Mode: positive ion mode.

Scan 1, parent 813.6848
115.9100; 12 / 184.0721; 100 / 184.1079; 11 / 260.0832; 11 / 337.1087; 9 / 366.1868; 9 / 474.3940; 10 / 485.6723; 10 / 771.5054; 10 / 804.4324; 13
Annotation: Tentative composition C47H94N2O6P+. This scan alone may not settle the call. Eluted at 5.5 min.
Annotated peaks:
- 184.1079: C6H19NO3P+

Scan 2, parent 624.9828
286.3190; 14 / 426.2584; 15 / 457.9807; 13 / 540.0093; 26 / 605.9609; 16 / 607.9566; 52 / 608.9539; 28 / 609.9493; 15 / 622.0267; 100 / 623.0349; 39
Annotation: Mass differences fit NH3 to 607.9566. Eluted at 4.5 min.

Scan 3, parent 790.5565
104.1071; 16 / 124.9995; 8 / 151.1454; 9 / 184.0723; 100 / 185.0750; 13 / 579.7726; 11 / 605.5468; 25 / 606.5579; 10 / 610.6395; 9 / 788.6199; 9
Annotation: Ion C42H81NO10P+, likely [M+H]+ of C42H80NO10P; structure open. Eluted at 5.2 min.
Annotated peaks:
- 104.1071: C5H14NO+
- 124.9995: C2H6O4P+
- 605.5468: C39H73O4+ (loss of C3H8NO6P)
- 606.5579: C35H77NO4P+ (loss of C7H4O6)

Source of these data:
Organism: Homo sapiens
Instrument: maXis
Treatment: culture in medium at set pH
Material: cystic fibrosis sputum
Clinical group: cystic fibrosis
Dose: pH 5
Project: WinCF pH Experiment Dec 2015
MassIVE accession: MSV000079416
